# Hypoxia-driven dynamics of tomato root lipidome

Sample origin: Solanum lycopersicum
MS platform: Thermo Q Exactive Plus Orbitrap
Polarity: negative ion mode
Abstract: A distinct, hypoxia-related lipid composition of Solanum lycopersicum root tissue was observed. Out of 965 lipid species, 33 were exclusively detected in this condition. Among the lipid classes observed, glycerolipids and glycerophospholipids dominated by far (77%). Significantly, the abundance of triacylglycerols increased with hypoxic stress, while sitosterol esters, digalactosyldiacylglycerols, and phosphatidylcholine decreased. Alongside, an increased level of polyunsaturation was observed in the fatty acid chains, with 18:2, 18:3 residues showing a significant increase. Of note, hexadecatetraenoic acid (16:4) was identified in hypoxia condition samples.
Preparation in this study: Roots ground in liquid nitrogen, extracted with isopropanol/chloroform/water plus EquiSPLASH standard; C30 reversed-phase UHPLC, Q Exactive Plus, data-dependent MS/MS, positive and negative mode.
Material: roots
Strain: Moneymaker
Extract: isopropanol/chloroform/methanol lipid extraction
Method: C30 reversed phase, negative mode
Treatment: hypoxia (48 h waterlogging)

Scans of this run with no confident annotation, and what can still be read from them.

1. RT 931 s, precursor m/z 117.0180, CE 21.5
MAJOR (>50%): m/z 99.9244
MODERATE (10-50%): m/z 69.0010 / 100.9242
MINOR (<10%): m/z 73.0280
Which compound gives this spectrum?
Reads as inorganic or metal-containing ion. A better scan would help confirm this. The spectrum may be mixed.

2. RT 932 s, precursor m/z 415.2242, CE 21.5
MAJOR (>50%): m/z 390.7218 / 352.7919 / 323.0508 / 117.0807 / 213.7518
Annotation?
Best ion formula, uncertain: C23H31N2O5-. Another ion of the same compound would help confirm this. Some main peaks are unassigned, so the spectrum may be mixed.

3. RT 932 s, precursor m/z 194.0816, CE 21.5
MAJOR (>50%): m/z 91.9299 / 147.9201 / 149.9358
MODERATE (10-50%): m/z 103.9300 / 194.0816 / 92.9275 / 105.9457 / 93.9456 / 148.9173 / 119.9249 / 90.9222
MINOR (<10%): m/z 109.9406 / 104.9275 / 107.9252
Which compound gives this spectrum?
Reads as inorganic or metal-containing ion. The spectrum may be mixed.

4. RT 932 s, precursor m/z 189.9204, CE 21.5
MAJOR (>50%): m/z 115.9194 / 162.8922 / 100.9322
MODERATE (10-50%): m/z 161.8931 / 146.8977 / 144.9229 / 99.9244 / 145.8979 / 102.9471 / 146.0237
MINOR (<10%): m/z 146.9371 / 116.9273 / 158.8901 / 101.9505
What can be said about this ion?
Reads as inorganic or metal-containing ion.

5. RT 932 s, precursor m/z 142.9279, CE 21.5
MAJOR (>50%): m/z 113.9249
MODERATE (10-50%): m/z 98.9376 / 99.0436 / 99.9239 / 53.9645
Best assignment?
Reads as inorganic or metal-containing ion.

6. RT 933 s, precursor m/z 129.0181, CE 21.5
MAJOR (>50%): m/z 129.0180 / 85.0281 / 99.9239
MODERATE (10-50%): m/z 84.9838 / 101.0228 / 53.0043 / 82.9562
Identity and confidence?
Reads as inorganic or metal-containing ion. The spectrum may be mixed.

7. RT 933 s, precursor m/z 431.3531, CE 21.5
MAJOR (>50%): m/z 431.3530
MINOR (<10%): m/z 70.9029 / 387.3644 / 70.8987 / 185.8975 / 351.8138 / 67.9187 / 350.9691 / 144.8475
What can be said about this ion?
Best ion formula, uncertain: C28H47O3-. A better scan would help confirm this.

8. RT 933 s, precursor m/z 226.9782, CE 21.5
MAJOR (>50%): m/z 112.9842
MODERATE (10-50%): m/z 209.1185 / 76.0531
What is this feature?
Reads as inorganic or metal-containing ion. A better scan would help confirm this.

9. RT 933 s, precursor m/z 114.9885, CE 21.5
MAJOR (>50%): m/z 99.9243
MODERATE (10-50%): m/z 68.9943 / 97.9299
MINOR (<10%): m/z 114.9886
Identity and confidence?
Reads as inorganic or metal-containing ion. A better scan would help confirm this. The spectrum may be mixed.

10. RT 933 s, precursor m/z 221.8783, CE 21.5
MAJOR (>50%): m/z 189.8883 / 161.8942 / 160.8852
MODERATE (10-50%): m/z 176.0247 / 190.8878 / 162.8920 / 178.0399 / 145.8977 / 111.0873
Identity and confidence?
Reads as inorganic or metal-containing ion.

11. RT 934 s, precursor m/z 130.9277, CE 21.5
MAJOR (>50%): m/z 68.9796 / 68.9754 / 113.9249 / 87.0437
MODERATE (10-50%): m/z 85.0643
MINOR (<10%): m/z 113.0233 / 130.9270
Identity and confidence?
Reads as inorganic or metal-containing ion. The spectrum may be mixed.

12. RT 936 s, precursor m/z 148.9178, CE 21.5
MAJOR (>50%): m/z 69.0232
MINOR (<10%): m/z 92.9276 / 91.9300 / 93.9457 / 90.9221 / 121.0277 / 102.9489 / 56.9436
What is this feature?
Reads as inorganic or metal-containing ion. A better scan would help confirm this.

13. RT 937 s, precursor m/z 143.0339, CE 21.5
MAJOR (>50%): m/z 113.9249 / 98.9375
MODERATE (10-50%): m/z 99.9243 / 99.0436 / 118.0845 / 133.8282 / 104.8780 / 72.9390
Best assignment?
Reads as inorganic or metal-containing ion. The spectrum may be mixed.

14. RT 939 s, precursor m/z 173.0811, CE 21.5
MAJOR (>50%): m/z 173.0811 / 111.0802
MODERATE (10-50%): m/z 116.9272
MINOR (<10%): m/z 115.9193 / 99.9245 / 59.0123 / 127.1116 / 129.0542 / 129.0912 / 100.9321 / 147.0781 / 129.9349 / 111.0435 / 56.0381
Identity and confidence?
Reads as inorganic or metal-containing ion. A better scan would help confirm this.

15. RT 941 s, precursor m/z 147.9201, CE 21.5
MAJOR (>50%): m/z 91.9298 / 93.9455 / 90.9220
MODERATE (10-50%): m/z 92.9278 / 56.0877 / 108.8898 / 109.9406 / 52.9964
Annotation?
Reads as inorganic or metal-containing ion.

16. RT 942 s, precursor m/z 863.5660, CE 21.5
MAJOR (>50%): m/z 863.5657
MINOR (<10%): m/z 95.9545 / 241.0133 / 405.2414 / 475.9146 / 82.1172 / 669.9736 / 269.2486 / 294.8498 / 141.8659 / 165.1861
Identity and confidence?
Best ion formula, uncertain: C45H84O13P-.

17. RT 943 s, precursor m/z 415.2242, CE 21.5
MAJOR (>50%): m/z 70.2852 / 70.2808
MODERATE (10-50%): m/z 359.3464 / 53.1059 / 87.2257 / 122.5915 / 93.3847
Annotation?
Best ion formula, uncertain: C23H31N2O5-. Another ion of the same compound would help confirm this. Some main peaks are unassigned, so the spectrum may be mixed.

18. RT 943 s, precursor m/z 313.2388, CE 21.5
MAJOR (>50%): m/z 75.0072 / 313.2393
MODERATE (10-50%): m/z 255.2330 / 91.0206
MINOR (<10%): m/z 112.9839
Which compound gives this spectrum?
Ion C18H33O4-, likely [M-H]- of C18H34O4; structure open. Some main peaks are unassigned, so the spectrum may be mixed.

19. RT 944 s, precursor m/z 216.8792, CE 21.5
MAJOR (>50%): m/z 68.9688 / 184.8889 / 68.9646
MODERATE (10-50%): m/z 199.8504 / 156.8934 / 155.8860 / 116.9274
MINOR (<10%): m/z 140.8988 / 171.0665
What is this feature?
Reads as inorganic or metal-containing ion. The spectrum may be mixed.

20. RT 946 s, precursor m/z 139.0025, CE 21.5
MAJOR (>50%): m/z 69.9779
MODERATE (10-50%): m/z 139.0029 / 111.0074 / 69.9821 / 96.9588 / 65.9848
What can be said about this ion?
Reads as inorganic or metal-containing ion.

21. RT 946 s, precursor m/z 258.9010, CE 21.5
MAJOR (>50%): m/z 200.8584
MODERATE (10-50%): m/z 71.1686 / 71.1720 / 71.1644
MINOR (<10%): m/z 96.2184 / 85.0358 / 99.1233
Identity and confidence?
Reads as inorganic or metal-containing ion. A better scan would help confirm this.

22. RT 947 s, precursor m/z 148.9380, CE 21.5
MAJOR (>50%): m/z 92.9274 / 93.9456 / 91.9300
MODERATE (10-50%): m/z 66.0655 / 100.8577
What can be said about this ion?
Reads as inorganic or metal-containing ion. The spectrum may be mixed.

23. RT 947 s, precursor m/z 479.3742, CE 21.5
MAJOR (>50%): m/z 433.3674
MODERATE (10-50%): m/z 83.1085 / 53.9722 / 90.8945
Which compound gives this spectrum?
Best ion formula, uncertain: C29H51O5-.
Annotated peaks: 433.3674: C28H49O3- (loss of CH2O2)

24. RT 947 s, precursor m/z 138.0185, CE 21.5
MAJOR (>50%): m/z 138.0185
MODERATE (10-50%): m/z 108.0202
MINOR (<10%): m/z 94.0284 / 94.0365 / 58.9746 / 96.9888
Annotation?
Mass differences fit CO2 to 94.0284.

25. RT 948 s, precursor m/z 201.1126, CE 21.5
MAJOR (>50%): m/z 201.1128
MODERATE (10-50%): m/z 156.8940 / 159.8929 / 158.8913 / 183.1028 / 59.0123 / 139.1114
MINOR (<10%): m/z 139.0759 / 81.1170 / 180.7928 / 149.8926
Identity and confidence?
Composition C10H17O4-; not identified further. The spectrum may be mixed.

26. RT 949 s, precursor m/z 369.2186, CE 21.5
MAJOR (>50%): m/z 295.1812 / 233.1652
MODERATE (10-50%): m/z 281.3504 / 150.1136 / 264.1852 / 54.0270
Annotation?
Best ion formula, uncertain: C22H29N2O3-.
Annotated peaks: 295.1812: C19H23N2O- (loss of C3H6O2) | 264.1852: C15H24N2O2-• | 233.1652: C14H21N2O- | 150.1136: C6H16NO3-

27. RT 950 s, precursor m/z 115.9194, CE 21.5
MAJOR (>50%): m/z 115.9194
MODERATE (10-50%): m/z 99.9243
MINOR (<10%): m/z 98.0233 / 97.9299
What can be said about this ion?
Reads as inorganic or metal-containing ion.

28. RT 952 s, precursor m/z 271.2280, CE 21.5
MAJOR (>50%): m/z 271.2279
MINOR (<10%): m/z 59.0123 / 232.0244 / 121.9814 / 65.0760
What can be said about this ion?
Best ion formula, uncertain: C16H31O3-.

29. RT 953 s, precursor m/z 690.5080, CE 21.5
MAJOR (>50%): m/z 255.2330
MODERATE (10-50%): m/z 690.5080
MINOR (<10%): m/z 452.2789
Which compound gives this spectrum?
Tentatively the lipid PE 32:0 (C37H74NO8P, [M-H]-).
Annotated peaks: 690.5080: C37H73NO8P- precursor | 452.2789: C21H43NO7P- | 255.2330: C16H31O2-
